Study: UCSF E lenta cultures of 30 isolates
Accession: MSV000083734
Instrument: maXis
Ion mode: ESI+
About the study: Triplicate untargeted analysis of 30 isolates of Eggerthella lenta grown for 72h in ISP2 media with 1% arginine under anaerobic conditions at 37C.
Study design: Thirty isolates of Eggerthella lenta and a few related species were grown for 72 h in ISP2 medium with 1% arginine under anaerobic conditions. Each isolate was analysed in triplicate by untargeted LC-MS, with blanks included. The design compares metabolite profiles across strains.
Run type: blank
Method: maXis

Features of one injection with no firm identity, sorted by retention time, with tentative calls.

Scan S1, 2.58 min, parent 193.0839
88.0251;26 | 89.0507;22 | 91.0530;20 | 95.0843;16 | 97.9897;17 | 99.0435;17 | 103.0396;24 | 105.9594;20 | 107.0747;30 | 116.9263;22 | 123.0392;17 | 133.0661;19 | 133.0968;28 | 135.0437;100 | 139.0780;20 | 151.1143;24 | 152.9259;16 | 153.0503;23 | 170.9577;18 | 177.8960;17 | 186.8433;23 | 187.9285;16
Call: Small ions: 103.0396 C4H7O3+.

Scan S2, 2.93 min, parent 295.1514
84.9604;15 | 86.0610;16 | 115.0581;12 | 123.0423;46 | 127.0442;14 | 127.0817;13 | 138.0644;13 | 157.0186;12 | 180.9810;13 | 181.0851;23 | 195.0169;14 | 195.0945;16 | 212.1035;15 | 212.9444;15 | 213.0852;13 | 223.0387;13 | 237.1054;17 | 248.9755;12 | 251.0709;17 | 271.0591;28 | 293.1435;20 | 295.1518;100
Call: Small ions: 86.0610 C4H8NO+.

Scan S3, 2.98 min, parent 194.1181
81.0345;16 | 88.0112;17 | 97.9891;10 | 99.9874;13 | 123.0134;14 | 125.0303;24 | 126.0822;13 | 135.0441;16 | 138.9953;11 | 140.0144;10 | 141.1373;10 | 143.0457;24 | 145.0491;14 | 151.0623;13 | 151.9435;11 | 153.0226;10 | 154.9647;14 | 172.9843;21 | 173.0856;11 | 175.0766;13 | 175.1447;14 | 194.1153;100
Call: Losses from the precursor: C3H9N to 135.0441. Small ions: 81.0345 C5H5O+.

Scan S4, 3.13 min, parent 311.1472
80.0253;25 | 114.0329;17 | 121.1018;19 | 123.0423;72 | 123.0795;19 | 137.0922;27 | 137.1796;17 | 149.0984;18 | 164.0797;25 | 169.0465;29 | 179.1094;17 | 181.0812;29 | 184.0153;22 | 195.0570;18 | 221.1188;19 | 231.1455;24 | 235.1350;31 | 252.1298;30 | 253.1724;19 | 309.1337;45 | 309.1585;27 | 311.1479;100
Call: Tentative composition C14H24NaO6+. This scan alone may not settle the call.

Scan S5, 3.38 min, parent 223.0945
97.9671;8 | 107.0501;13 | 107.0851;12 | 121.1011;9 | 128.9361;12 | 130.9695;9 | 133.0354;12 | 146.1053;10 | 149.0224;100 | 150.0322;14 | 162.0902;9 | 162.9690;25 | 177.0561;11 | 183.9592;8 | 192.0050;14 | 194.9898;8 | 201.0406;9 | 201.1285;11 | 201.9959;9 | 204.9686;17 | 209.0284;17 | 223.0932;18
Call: Small ions: 121.1011 C9H13+, 107.0851 C8H11+.

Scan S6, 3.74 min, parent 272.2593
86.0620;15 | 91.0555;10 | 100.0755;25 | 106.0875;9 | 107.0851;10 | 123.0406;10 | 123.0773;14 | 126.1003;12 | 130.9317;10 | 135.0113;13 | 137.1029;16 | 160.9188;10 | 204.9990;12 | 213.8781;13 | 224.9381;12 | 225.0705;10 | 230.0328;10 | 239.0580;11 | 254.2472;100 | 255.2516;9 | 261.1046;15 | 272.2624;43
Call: Peaks explained: 254.2472 C16H32NO+, 107.0851 C8H11+, 106.0875 C4H12NO2+, 100.0755 C5H10NO+. Ion formula C16H34NO2+; adduct and structure open.

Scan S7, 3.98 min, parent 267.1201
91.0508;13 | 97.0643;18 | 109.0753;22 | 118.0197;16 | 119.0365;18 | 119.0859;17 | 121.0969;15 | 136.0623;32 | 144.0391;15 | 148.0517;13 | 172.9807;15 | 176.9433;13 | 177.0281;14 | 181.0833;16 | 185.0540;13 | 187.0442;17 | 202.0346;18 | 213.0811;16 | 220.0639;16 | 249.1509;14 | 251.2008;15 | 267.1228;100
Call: Small ions: 121.0969 C4H13N2O2+.

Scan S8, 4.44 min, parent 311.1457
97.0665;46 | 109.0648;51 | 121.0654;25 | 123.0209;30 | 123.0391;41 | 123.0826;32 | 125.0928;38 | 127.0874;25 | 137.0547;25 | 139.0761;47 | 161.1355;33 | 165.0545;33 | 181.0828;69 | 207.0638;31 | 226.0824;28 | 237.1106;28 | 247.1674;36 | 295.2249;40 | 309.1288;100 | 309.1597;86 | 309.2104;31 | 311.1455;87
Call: Likely siloxane background ion. This scan alone may not settle the call. (p = 0.93)

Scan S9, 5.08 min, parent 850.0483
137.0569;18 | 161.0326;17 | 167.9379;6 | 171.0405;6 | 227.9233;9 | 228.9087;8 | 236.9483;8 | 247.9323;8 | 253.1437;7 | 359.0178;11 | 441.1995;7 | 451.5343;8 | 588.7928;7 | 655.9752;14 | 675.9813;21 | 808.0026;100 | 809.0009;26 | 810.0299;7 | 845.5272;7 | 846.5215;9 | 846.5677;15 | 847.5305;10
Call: Losses from the precursor: C3H6 to 808.0026.

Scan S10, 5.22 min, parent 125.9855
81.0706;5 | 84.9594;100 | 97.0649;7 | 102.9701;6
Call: Likely inorganic or metal-containing ion. (p = 0.65)

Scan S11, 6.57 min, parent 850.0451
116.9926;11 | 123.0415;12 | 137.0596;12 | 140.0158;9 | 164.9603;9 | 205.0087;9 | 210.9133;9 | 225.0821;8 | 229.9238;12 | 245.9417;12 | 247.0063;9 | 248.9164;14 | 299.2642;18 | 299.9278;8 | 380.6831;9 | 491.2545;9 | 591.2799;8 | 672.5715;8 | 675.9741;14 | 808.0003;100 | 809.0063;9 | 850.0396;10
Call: Losses from the precursor: C3H6 to 808.0003.

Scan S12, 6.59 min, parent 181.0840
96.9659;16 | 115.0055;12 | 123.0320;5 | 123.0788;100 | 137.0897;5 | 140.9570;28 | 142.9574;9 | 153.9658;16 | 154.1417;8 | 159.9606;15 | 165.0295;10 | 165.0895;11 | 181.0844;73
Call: Not annotated.

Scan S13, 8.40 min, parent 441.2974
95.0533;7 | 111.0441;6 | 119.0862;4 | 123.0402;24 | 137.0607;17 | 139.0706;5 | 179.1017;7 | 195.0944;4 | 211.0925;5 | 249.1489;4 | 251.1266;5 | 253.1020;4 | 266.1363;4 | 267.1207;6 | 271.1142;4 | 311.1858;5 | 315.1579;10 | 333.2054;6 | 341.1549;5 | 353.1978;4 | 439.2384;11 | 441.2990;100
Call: Ion formula C26H42NaO4+; adduct and structure open. Another ion of the same compound would help confirm this.

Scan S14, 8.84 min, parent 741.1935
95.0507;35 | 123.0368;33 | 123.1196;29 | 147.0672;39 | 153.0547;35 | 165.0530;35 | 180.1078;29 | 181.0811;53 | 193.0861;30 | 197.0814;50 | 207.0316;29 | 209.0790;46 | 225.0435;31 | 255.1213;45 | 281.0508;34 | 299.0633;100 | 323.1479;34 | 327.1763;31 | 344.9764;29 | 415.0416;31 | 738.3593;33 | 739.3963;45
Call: Not annotated.

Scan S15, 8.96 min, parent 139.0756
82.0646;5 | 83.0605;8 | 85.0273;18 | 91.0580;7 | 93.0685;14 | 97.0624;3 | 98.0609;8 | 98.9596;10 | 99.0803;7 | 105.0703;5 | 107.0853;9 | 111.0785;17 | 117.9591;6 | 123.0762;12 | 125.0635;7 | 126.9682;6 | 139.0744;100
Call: Tentative composition C8H11O2+.

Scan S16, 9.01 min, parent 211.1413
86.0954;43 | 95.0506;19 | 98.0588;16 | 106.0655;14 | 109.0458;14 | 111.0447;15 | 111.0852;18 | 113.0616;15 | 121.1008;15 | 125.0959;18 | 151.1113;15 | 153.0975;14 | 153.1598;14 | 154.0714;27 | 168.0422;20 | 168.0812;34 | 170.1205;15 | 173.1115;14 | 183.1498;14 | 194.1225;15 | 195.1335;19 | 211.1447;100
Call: Unknown.

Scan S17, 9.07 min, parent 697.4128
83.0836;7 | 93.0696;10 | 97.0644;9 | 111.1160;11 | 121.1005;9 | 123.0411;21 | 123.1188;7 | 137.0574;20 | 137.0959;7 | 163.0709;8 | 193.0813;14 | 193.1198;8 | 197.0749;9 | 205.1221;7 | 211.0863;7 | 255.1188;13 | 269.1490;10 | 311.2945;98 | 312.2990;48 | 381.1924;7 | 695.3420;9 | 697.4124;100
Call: Small ions: 111.1160 C8H15+, 93.0696 C7H9+.

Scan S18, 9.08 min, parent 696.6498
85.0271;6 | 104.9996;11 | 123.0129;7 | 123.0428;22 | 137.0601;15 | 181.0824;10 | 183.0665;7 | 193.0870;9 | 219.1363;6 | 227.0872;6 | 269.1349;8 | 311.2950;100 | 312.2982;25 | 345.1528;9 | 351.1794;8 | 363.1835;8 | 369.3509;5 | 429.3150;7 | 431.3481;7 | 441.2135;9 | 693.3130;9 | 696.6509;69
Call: Main product ions: 311.2950 C20H39O2+, 193.0870 C11H13O3+, 137.0601 C8H9O2+. Tentative composition C43H86NO5+. (p = 0.58)

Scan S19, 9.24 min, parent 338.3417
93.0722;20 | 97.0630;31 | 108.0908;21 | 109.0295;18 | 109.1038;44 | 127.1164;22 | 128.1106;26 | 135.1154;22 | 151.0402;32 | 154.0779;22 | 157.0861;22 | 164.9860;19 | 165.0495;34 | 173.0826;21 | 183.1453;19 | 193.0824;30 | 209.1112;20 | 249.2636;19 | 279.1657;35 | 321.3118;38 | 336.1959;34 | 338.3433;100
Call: Tentative composition C22H44NO+. This scan alone may not settle the call. Some main peaks are unassigned, so the spectrum may be mixed.

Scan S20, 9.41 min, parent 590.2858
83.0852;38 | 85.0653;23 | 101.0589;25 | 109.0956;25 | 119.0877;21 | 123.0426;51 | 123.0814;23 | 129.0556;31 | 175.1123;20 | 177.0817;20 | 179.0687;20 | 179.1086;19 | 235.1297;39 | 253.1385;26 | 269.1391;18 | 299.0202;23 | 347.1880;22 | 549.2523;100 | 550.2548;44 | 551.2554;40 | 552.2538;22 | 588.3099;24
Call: Small ions: 129.0556 C6H9O3+, 123.0814 C8H11O+, 83.0852 C6H11+.

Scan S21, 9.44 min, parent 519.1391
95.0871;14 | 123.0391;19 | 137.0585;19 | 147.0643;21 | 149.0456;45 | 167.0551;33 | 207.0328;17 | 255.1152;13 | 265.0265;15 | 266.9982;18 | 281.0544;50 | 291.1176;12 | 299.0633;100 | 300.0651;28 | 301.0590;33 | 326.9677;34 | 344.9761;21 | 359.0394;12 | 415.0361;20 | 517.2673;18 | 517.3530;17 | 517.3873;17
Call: Unknown.

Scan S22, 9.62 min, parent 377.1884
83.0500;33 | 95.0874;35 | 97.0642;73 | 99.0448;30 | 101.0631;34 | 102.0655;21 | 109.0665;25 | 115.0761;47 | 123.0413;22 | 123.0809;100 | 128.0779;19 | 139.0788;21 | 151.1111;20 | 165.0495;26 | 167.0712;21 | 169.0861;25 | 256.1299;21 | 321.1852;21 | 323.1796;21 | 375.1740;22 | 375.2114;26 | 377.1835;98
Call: Small ions: 123.0809 C8H11O+, 115.0761 C6H11O2+, 83.0500 C5H7O+.
